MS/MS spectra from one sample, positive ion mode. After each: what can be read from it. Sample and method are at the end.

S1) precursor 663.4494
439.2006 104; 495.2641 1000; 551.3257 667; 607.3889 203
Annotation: [M+H]+ of C42H63O4P; probably Tris(2,4-di-tert-butylphenyl)phosphate, CC(C)(C)c1ccc(OP(=O)(Oc2ccc(C(C)(C)C)cc2C(C)(C)C)Oc2ccc(C(C)(C)C)cc2C(C)(C)C)c(C(C)(C)C)c1 or a near isomer. Retention time: 0.4 min.
Assigned peaks: 607.3889 C38H56O4P+ loss of C4H8; 551.3257 C34H48O4P+; 495.2641 C30H40O4P+; 439.2006 C26H32O4P+
Candidates for C42H63O4P [M+H]+, with the chance of each: Tris(2,4-di-tert-butylphenyl)phosphate, CC(C)(C)c1ccc(OP(=O)(Oc2ccc(C(C)(C)C)cc2C(C)(C)C)Oc2ccc(C(C)(C)C)cc2C(C)(C)C)c(C(C)(C)C)c1, p=40%; tris(3,5-ditert-butylphenyl) phosphate, CC(C)(C)c1cc(OP(=O)(Oc2cc(C(C)(C)C)cc(C(C)(C)C)c2)Oc2cc(C(C)(C)C)cc(C(C)(C)C)c2)cc(C(C)(C)C)c1, p=4%; other, p=56%

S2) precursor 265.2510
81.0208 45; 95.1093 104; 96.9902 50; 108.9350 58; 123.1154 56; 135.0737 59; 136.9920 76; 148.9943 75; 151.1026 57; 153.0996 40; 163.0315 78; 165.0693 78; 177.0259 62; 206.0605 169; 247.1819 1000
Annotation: Ion formula C18H33O+; adduct and structure open. This scan alone may not settle the call. Much of the strong signal is not assigned to this ion. Retention time: 0.3 min.

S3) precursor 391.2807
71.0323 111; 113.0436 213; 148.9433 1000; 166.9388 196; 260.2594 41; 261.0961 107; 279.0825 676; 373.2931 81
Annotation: Ion formula probably C24H39O4+. This scan alone may not settle the call. Much of the strong signal is not assigned to this ion. Retention time: 0.1 min.

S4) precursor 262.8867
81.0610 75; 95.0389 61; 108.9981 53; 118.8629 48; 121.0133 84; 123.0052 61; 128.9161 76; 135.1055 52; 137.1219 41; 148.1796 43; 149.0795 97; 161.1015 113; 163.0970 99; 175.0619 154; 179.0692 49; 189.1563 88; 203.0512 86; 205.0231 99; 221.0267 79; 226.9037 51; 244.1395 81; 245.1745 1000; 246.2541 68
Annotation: Reads as inorganic or metal-containing ion. This scan alone may not settle the call. Retention time: 0.5 min.

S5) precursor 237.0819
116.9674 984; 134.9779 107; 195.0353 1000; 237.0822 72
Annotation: Reads as calcium adduct ion (CaC8H21O3S+). Retention time: 0.5 min.

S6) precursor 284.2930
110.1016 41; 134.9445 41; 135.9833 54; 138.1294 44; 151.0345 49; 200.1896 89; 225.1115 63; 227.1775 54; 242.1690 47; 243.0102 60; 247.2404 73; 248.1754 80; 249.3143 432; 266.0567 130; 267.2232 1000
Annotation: Ion formula probably C18H38NO+. Much of the strong signal is not assigned to this ion. Retention time: 0.2 min.

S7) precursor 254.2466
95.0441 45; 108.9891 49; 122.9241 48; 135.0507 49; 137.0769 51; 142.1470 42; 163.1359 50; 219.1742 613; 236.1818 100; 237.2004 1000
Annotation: Ion formula C16H32NO+; adduct and structure open. This scan alone may not settle the call. Much of the strong signal is not assigned to this ion. Retention time: 0.4 min.

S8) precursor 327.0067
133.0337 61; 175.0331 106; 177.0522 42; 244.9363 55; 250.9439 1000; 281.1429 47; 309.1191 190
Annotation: Ion formula probably C9H19Cl3O4P+. This scan alone may not settle the call. Much of the strong signal is not assigned to this ion. Retention time: 0.6 min.

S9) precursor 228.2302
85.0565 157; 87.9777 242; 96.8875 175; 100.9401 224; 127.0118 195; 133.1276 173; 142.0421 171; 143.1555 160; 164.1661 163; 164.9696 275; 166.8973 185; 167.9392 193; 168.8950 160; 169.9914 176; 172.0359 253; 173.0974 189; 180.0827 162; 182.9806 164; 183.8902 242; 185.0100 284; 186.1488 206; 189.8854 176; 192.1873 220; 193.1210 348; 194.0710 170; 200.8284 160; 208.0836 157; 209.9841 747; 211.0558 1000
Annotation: Ion formula probably C14H30NO+. This scan alone may not settle the call. Much of the strong signal is not assigned to this ion. Retention time: 0.1 min.

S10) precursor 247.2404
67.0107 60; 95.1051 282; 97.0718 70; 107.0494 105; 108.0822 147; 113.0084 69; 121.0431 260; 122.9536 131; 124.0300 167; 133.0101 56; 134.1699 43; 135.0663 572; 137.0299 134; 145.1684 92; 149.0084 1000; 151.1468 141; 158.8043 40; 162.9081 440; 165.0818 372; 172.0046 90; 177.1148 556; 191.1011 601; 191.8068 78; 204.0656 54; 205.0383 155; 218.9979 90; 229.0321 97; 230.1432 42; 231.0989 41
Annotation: Ion formula C18H31+; adduct and structure open. This scan alone may not settle the call. Much of the strong signal is not assigned to this ion. Retention time: 0.4 min.

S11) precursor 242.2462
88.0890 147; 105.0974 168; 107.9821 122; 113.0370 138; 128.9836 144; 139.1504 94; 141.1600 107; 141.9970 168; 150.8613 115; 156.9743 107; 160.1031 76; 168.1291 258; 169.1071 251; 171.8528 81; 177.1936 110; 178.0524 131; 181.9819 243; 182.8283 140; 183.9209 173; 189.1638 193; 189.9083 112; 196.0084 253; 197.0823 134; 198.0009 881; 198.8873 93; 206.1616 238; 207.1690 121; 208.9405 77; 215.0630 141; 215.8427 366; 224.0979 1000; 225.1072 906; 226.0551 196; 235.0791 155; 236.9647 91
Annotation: Ion formula probably C15H32NO+. This scan alone may not settle the call. Much of the strong signal is not assigned to this ion. Retention time: 0.2 min.

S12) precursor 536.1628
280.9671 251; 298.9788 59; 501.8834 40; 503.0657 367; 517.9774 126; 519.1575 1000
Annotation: Reads as siloxane background ion. This scan alone may not settle the call. Retention time: 0.6 min.

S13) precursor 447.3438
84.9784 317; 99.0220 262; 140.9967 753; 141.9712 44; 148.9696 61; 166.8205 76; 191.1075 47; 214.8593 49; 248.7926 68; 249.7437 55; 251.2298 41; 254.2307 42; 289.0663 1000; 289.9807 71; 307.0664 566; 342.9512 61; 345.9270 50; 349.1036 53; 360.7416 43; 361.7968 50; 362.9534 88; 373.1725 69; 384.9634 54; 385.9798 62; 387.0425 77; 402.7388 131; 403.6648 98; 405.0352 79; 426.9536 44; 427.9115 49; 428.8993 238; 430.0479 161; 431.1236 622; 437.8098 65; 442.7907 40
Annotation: Ion formula probably C28H47O4+. This scan alone may not settle the call. Much of the strong signal is not assigned to this ion. Retention time: 0.1 min.

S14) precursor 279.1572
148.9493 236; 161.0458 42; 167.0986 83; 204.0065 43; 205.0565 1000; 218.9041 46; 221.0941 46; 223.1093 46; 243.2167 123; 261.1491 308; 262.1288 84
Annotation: Ion formula C16H23O4+; adduct and structure open. This scan alone may not settle the call. Much of the strong signal is not assigned to this ion. Retention time: 0.2 min.

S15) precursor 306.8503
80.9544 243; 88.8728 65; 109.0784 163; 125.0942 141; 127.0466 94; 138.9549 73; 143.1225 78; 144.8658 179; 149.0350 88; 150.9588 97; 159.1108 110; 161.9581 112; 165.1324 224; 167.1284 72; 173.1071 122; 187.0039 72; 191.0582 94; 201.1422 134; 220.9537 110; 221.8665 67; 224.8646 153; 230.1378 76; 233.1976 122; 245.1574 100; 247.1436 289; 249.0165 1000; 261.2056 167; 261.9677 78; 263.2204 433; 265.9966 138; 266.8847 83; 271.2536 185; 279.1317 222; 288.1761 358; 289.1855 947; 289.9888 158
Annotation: Reads as inorganic or metal-containing ion. This scan alone may not settle the call. Retention time: 0.5 min.

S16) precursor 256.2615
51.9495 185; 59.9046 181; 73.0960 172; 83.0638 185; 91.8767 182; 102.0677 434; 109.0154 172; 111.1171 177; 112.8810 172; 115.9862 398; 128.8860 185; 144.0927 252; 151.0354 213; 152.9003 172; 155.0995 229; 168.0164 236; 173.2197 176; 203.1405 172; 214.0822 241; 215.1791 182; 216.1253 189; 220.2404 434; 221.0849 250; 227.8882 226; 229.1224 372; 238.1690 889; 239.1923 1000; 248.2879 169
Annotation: Ion formula probably C16H34NO+. Much of the strong signal is not assigned to this ion. Retention time: 0.1 min.

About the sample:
Organism: Homo sapiens
Mass spectrometer: LTQ Orbitrap Velos
Study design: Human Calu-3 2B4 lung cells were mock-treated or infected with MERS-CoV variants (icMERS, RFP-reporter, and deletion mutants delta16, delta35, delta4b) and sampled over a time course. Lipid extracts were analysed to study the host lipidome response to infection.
This injection: time: 12 hours; method: lipidomics, positive mode; material: Calu-3 2B4 cells; treatment: MERS-CoV delta35 mutant infection
Data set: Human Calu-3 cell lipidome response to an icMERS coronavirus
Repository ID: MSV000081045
